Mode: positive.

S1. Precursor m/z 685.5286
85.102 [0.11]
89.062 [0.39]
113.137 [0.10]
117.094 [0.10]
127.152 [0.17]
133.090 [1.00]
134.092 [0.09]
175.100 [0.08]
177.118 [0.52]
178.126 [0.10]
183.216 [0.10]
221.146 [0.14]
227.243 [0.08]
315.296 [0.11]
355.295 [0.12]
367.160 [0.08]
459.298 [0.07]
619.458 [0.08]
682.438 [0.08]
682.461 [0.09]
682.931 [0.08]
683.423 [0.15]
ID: Fragments with one fitting formula: 89.062 C4H9O2+, 85.102 C6H13+. Commonly read as 89.062 (polyethylene glycol unit), though other structures fit. Retention time: 439 s.

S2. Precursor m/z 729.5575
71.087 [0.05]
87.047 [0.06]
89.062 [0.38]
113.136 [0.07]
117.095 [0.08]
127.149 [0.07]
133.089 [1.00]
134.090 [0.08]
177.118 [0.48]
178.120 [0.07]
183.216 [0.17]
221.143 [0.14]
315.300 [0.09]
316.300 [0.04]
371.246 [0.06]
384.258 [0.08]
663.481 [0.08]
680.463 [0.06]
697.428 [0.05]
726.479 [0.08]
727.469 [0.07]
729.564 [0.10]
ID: Fragments with one fitting formula: 127.149 C9H19+, 89.062 C4H9O2+. Commonly read as 89.062 (polyethylene glycol unit), though other structures fit. Retention time: 445 s.

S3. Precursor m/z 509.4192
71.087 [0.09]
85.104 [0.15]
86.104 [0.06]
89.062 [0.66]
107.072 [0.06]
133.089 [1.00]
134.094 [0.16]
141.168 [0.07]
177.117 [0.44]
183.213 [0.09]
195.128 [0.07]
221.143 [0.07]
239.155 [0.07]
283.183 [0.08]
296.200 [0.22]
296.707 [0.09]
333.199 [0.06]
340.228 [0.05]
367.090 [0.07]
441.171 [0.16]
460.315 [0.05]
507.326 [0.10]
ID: Fragments with one fitting formula: 89.062 C4H9O2+, 71.087 C5H11+. Commonly read as 89.062 (polyethylene glycol unit), though other structures fit. Retention time: 450 s.

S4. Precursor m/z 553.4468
85.101 [0.15] [C6H13+]
89.061 [0.62]
113.135 [0.06]
131.077 [0.05]
133.089 [1.00]
134.092 [0.08]
135.105 [0.06]
141.163 [0.05] [C10H21+]
177.116 [0.36]
178.120 [0.05]
183.216 [0.19]
221.148 [0.05] [C9H21N2O4+]
239.154 [0.06] [C16H19N2+]
318.217 [0.15]
327.204 [0.12] [C14H31O8+]
340.230 [0.30] [C15H34NO7+]
340.731 [0.10]
341.233 [0.05]
371.234 [0.08]
509.418 [0.05] [C26H57N2O7+]
551.362 [0.06]
ID: Ion formula probably C28H61N2O8+. Another ion of the same compound would help confirm this. Retention time: 451 s.

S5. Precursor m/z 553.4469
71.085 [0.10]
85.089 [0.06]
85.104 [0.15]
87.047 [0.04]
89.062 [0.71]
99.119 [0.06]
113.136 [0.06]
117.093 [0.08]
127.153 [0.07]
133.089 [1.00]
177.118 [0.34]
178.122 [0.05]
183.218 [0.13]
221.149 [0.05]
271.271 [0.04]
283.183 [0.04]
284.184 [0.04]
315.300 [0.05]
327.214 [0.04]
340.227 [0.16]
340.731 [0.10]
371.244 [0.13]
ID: Ion formula probably C28H61N2O8+. Another ion of the same compound would help confirm this. Some main peaks are unassigned, so the spectrum may be mixed. Retention time: 453 s.

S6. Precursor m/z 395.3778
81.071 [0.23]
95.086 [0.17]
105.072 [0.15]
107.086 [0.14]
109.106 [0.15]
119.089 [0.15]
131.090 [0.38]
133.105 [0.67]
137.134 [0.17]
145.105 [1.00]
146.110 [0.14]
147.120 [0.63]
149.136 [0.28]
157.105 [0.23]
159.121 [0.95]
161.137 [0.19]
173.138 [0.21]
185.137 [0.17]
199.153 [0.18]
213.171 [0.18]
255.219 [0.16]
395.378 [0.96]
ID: Fragments with one fitting formula: 137.134 C10H17+, 95.086 C7H11+, 81.071 C6H9+. Retention time: 466 s.

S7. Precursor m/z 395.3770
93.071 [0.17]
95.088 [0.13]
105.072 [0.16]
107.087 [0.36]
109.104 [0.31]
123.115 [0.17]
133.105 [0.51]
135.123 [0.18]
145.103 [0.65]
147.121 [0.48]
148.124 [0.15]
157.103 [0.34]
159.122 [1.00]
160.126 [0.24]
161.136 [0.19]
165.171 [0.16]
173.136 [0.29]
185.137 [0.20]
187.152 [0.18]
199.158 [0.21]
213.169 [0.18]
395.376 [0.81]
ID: Fragments with one fitting formula: 107.087 C8H11+, 93.071 C7H9+. Retention time: 468 s.

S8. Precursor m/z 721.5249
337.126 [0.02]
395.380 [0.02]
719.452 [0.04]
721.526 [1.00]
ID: Composition C40H74NaO9+; not identified further. Another ion of the same compound would help confirm this. Retention time: 472 s.

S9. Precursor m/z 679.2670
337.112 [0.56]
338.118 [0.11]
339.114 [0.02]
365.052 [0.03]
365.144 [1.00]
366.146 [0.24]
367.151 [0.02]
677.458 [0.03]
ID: Candidate ion formulas, none certain: C33H43O15+ 0.10. Retention time: 490 s.

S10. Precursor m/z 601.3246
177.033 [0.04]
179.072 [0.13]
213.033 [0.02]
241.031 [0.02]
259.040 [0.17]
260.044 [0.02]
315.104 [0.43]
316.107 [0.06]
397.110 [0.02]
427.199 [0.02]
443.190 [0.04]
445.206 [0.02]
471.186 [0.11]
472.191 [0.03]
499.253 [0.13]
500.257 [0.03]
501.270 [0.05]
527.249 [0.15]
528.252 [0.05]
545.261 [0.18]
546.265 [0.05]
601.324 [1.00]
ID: Mass differences fit C4H8 to 545.261. Candidate ion formulas, none certain: C30H49O12+ 0.15. Retention time: 492 s.

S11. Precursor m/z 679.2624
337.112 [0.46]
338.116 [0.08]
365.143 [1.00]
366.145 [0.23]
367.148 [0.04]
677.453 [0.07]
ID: Candidate ion formulas, none certain: C33H43O15+ 0.30. Retention time: 522 s.

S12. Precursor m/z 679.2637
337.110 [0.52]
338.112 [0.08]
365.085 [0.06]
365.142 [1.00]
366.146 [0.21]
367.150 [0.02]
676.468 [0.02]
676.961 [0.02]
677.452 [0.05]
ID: Candidate ion formulas, none certain: C33H43O15+ 0.20. Retention time: 523 s.

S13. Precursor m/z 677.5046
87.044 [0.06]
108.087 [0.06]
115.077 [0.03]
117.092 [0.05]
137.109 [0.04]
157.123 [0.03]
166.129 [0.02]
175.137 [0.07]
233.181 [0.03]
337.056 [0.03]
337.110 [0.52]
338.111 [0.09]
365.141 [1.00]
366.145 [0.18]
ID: Ion formula probably C37H70N2NaO7+. This scan alone may not settle the call. Retention time: 539 s.

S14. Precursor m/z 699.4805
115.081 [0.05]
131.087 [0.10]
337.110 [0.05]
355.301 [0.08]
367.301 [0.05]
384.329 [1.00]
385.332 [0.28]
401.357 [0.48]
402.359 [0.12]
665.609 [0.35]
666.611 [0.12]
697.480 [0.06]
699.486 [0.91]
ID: A weak lead: PC 30:4, C38H68NO8P, [M+H]+. The selected precursor is its M+1 isotope peak. Retention time: 549 s.

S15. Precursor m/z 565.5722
281.298 [0.14] [C18H37N2+]
282.283 [1.00] [C18H36NO+]
283.289 [0.12]
299.313 [0.28]
300.310 [0.04]
309.329 [0.21] [C20H41N2+]
310.268 [0.06]
310.313 [0.89] [C20H40NO+]
311.317 [0.19]
327.339 [0.21] [C20H43N2O+]
328.344 [0.09]
565.572 [0.07] [C36H73N2O2+ precursor]
ID: Likely N-[2-(hexadecanoylamino)ethyl]octadecanamide, CCCCCCCCCCCCCCCCCC(=O)NCCNC(=O)CCCCCCCCCCCCCCC or a close isomer (C36H72N2O2, [M+H]+). Retention time: 552 s.
Chance of each structure for C36H72N2O2 [M+H]+: N-[2-(hexadecanoylamino)ethyl]octadecanamide, CCCCCCCCCCCCCCCCCC(=O)NCCNC(=O)CCCCCCCCCCCCCCC, p=72% | something else, p=28%

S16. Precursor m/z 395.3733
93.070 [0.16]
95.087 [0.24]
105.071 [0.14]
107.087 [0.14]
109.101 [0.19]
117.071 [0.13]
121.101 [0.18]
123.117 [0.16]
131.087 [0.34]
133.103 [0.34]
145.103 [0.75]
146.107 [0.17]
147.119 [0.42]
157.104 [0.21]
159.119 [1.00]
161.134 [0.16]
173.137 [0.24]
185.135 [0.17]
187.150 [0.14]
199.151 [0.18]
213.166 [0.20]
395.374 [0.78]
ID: Fragments with one fitting formula: 107.087 C8H11+, 95.087 C7H11+. Retention time: 553 s.

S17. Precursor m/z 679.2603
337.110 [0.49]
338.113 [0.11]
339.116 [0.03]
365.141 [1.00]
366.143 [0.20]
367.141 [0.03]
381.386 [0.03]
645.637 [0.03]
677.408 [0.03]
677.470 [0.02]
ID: Candidate ion formulas, none certain: C33H43O15+ 0.45. Retention time: 557 s.

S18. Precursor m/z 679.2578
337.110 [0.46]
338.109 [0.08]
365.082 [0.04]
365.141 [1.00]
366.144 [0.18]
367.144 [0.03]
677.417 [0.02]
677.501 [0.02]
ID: Candidate ion formulas, none certain: C33H43O15+ 0.24; C31H44NaO15+ 0.09. Retention time: 558 s.

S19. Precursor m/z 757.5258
117.092 [0.02] [C6H13O2+]
175.133 [0.01] [C9H19O3+]
244.172 [0.01] [C16H22NO+]
337.109 [0.02]
365.145 [0.01]
389.265 [0.01]
446.239 [0.01]
447.297 [0.02]
505.347 [0.02]
563.397 [0.01]
621.420 [0.01]
679.471 [0.01]
755.463 [0.03]
755.565 [0.01]
757.528 [1.00] [C42H75N2NaO6P+ precursor]
ID: Ion formula probably C42H75N2NaO6P+. Another ion of the same compound would help confirm this. Retention time: 561 s.

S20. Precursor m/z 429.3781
83.086 [0.06] [C6H11+]
95.086 [0.08] [C7H11+]
109.103 [0.07] [C8H13+]
123.117 [0.07] [C9H15+]
129.073 [0.04]
133.103 [0.06] [C10H13+]
135.122 [0.04]
145.100 [0.06] [C11H13+]
147.122 [0.05]
149.135 [0.05]
157.103 [0.08] [C12H13+]
159.118 [0.06] [C12H15+]
163.114 [0.05]
171.121 [0.04]
173.134 [0.06] [C13H17+]
175.115 [0.09]
187.153 [0.04]
221.229 [0.04] [C16H29+]
393.357 [0.13] [C29H45+]
411.366 [0.29] [C29H47O+]
412.370 [0.08]
429.378 [1.00] [C29H49O2+ precursor]
ID: [M+H]+ of C29H48O2; a weak lead is CCC(CCC(C)C1CCC2C3C(=O)C=C4CC(O)CCC4(C)C3CCC12C)C(C)C or something close to it. Class: Steroids and steroid derivatives. Retention time: 564 s.
Chance of each structure for C29H48O2 [M+H]+: CCC(CCC(C)C1CCC2C3C(=O)C=C4CC(O)CCC4(C)C3CCC12C)C(C)C, p=35% | CCC(CCC(C)C1CCC2C3C(C=O)=C4CC(O)CCC4(C)C3CCC12C)C(C)C, p=7% | Stigmastane-3,6-dione, CCC(CCC(C)C1CCC2C3CC(=O)C4CC(=O)CCC4(C)C3CCC12C)C(C)C, p=5% | something else, p=53%

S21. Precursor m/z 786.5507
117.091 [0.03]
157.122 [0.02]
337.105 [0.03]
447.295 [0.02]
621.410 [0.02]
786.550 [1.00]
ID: Ion formula probably C44H78NNaO7P+. Another ion of the same compound would help confirm this. Retention time: 571 s.

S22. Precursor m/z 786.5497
117.093 [0.01]
157.104 [0.01]
175.136 [0.02]
186.126 [0.01]
215.150 [0.01]
233.176 [0.01] [C12H25O4+]
244.165 [0.01] [C14H23NNaO+]
302.715 [0.01]
331.215 [0.01]
337.108 [0.01]
389.251 [0.01]
447.297 [0.01] [C25H45NaO3P+]
505.345 [0.01]
563.382 [0.02]
621.419 [0.01]
622.423 [0.01]
679.477 [0.01]
737.509 [0.01]
786.548 [1.00] [C44H78NNaO7P+ precursor]
ID: A weak lead: PC O-36:6, C44H78NO7P, [M+Na]+. Another ion of the same compound would help confirm this. Retention time: 574 s.

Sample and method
Organism or sample type: Homo sapiens
Mass spectrometer: maXis
Study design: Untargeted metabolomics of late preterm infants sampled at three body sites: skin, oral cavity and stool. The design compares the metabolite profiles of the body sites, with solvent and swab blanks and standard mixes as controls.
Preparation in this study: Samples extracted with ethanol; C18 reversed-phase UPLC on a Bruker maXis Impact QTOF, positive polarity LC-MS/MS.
Material: skin swab
Clinical group: healthy late preterm infant
Method: C18 RP-UPLC maXis Impact positive mode
Tags: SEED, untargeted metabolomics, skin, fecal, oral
